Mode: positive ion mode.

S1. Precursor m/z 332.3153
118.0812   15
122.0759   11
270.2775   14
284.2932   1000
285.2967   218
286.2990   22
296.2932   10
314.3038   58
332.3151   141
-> Best ion formula, uncertain: C19H42NO3+. Elutes at 8.2 min.

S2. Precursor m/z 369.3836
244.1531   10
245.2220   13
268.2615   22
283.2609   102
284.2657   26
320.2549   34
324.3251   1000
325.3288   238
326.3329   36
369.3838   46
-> Tentatively Stearamidopropyl dimethylamine, CCCCCCCCCCCCCCCCCC(=O)NCCCN(C)C or a related isomer (C23H48N2O, [M+H]+). Elutes at 9.1 min.
Candidates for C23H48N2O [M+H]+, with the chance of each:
0.47 Stearamidopropyl dimethylamine, CCCCCCCCCCCCCCCCCC(=O)NCCCN(C)C
0.53 not listed
Peak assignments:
324.3251: C21H42NO+ (C2H7N lost)
369.3838: precursor

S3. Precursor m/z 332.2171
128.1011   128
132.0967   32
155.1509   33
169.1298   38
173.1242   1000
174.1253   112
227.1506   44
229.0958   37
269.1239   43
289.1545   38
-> Ion formula C15H30N3O5+; adduct and structure open. A better scan would help confirm this. Much of the strong signal is not assigned to this ion. Elutes at 3.5 min.

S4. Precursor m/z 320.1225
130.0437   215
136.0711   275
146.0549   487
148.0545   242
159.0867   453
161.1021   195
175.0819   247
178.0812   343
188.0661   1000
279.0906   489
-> Best ion formula, uncertain: C15H18N3O5+. Elutes at 2.6 min.

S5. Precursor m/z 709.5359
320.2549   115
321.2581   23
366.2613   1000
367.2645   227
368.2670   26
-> Best ion formula, uncertain: C38H74N2NaO8+. Elutes at 8.8 min.
Peak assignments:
320.2549: C18H35NNaO2+
366.2613: C19H37NNaO4+

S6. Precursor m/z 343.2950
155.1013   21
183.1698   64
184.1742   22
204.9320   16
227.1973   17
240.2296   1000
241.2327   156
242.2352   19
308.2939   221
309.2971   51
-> Ion formula C19H39N2O3+; adduct and structure open. Much of the strong signal is not assigned to this ion. Elutes at 7.4 min.

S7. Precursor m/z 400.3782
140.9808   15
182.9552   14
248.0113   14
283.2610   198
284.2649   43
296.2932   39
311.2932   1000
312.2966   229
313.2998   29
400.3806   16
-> Best ion formula, uncertain: C24H50NO3+. Elutes at 9.6 min.

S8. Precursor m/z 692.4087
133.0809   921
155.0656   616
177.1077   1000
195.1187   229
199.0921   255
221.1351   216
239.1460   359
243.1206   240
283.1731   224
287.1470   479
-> Best ion formula, uncertain: C30H62NO16+. Much of the strong signal is not assigned to this ion. Elutes at 5.0 min.

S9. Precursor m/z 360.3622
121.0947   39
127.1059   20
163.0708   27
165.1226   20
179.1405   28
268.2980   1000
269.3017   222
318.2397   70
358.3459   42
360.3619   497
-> Best ion formula, uncertain: C25H46N+. Elutes at 9.5 min.

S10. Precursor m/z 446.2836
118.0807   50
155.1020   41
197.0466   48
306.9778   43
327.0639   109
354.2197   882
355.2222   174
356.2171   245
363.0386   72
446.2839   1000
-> Best ion formula, uncertain: C27H41ClNO2+. Elutes at 8.5 min.
Candidates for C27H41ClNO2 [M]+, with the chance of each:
0.26 Strepthonium A, CC(C)(C)CC(C)(C)c1ccc(OCCOCC[N+](C)(C)Cc2ccccc2)c(Cl)c1
0.74 not listed
Peak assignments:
354.2197: C20H33ClNO2+ (C7H8 lost)
446.2839: precursor

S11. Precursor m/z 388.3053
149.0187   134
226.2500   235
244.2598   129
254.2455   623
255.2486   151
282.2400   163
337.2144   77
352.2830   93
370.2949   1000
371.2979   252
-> Best ion formula, uncertain: C21H42NO5+. Elutes at 7.4 min.

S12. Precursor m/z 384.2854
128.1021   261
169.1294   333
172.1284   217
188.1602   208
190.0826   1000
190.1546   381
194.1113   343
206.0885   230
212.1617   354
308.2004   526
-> Best ion formula, uncertain: C20H38N3O4+. Much of the strong signal is not assigned to this ion. Elutes at 6.2 min.

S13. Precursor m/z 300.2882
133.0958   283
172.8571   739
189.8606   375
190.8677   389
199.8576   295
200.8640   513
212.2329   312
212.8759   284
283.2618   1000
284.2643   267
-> Best ion formula, uncertain: C18H38NO2+. Much of the strong signal is not assigned to this ion. Elutes at 8.7 min.

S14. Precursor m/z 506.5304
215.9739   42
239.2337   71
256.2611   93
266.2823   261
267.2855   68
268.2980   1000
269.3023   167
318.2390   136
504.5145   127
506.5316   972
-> Best ion formula, uncertain: C34H68NO+. Elutes at 9.7 min.

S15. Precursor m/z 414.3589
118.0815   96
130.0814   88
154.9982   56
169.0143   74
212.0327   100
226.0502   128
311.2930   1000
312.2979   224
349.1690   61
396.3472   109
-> Ion formula C24H48NO4+; adduct and structure open. Elutes at 9.6 min.

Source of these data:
Organism: Aspergillus oryzae
Mass spectrometer: impact II
Preparation in this study: Cultures in YPD, AF6 or EG:JM medium; some runs appear to be extracts with different solvents (ethyl acetate, butanol); Bruker impact II QTOF.
Run details: strain: RIB40; medium: EG:JM
Dataset: Aspergillus oryzae RIB40 in different media
Keywords: Aspergillus oryzae RIB40, Aspergillus
MassIVE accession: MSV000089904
